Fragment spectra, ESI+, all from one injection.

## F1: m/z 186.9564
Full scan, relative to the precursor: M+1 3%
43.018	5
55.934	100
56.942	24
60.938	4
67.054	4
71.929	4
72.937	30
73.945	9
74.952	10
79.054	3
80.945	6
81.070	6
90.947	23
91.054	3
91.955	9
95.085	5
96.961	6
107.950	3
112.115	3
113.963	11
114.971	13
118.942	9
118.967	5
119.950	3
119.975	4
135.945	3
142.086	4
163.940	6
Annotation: Reads as inorganic or metal-containing ion. (p = 0.80). Retention 344 s. Collision energy 35.

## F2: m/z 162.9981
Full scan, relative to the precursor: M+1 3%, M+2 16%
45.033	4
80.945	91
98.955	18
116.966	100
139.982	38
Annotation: Reads as inorganic or metal-containing ion. (p = 0.80). Retention 344 s. Collision energy 35.

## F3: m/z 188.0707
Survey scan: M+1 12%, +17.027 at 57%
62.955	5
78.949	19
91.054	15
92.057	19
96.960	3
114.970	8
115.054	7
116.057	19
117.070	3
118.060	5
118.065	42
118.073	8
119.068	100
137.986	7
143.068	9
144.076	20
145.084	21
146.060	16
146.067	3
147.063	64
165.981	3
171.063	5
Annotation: The ion is C11H10NO2+. Much of the strong signal is not assigned to this ion. Retention 345 s. Collision energy 35.

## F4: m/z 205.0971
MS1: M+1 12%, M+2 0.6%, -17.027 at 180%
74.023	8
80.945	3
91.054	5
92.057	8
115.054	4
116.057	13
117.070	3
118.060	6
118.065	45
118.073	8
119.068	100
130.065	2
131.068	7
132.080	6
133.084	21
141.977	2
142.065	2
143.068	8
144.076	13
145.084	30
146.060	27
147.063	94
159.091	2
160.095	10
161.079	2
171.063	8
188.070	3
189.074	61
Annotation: The ion is C11H13N2O2+. Much of the strong signal is not assigned to this ion. Retention 345 s. Collision energy 35.

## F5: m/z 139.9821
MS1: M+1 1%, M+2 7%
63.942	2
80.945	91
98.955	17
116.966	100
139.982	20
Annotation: Reads as inorganic or metal-containing ion. (p = 0.80). Retention 347 s. Collision energy 35.

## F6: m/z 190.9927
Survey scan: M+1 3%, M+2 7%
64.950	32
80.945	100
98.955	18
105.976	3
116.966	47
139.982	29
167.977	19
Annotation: Reads as inorganic or metal-containing ion. (p = 0.80). Retention 347 s. Collision energy 35.

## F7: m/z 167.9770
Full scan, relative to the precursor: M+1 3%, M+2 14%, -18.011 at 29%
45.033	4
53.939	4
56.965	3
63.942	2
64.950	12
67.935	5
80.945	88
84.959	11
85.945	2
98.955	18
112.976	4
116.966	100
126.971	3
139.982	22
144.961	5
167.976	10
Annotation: Reads as inorganic or metal-containing ion. (p = 0.80). Retention 347 s. Collision energy 35.

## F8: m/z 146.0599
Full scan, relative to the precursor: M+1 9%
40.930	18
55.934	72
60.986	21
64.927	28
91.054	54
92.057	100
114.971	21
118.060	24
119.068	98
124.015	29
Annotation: The ion is C9H8NO+. Possibly formed in the source. Much of the strong signal is not assigned to this ion. Retention 347 s. Collision energy 35.

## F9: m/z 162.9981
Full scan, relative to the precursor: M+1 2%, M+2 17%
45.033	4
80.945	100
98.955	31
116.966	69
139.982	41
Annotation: Reads as inorganic or metal-containing ion. (p = 0.80). Retention 348 s. Collision energy 35.

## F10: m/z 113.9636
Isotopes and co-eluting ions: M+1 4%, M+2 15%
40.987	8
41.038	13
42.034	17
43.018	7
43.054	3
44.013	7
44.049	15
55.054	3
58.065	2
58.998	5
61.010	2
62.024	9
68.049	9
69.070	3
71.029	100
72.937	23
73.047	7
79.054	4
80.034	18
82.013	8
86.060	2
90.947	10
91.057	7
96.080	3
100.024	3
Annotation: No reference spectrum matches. Formula: undetermined. Retention 348 s. Collision energy 35.

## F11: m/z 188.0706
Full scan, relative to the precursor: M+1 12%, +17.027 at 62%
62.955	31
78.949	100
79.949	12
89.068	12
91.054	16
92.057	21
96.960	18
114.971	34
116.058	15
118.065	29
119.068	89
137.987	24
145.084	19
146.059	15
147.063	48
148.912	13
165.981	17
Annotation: The ion is C11H10NO2+. Another ion of the same compound would help confirm this. Much of the strong signal is not assigned to this ion. Retention 348 s. Collision energy 35.

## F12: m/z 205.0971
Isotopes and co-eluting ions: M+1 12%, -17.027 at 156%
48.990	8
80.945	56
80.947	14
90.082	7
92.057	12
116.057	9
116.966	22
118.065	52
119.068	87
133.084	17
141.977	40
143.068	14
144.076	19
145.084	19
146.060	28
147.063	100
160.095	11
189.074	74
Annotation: The ion is C11H13N2O2+. This scan alone may not settle the call. Much of the strong signal is not assigned to this ion. Retention 349 s. Collision energy 35.

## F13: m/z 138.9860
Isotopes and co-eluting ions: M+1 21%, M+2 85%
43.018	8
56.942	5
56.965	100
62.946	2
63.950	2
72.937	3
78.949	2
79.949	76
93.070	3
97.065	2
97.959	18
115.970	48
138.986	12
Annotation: Reads as inorganic or metal-containing ion. (p = 0.80). Retention 349 s. Collision energy 35.

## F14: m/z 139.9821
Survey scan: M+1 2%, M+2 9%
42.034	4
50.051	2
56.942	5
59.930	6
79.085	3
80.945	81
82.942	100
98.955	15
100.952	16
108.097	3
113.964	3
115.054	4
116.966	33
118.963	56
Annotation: Reads as inorganic or metal-containing ion. (p = 0.80). Retention 349 s. Collision energy 35.

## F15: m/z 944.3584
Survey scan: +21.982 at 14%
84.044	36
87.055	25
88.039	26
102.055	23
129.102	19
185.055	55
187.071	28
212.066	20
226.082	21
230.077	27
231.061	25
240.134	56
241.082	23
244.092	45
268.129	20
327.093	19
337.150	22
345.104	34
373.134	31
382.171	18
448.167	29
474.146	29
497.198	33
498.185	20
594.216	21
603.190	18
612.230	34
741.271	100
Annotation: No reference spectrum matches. Formula: undetermined. Retention 349 s. Collision energy 35.

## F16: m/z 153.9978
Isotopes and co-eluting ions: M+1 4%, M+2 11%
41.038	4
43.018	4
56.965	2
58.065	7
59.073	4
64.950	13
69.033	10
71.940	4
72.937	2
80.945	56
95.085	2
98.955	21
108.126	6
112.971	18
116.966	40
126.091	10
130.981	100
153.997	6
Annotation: Reads as inorganic or metal-containing ion. (p = 0.80). Retention 349 s. Collision energy 35.

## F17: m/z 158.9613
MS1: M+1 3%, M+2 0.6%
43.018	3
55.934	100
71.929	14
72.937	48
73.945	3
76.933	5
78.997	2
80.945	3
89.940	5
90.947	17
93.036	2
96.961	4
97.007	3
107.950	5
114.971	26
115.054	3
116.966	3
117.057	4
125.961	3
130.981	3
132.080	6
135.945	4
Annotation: Reads as inorganic or metal-containing ion. (p = 0.80). Retention 349 s. Collision energy 35.

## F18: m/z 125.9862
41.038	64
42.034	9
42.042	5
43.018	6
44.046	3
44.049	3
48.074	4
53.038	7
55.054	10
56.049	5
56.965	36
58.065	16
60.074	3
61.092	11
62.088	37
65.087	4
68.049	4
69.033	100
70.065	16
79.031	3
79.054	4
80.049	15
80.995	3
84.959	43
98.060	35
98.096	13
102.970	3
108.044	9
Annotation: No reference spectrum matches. Formula: undetermined. The spectrum may be mixed. Retention 350 s. Collision energy 35.

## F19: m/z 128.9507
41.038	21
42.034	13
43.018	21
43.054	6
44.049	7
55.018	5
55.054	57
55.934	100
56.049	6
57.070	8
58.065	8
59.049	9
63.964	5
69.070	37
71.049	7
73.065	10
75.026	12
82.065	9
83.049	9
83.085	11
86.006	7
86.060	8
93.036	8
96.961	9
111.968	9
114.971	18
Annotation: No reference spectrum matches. Formula: undetermined. Retention 350 s. Collision energy 35.

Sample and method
Organism: Homo sapiens
Acquired on: Thermo Orbitrap Fusion Lumos Tribrid
Sample metadata: method: reversed-phase positive; treatment: CD19 CAR T cell therapy; time: day 28 after CAR T infusion; material: bone marrow serum; clinical group: leukemia, long-term responder to CD19 CAR T therapy; outcome: Long-term responders
Data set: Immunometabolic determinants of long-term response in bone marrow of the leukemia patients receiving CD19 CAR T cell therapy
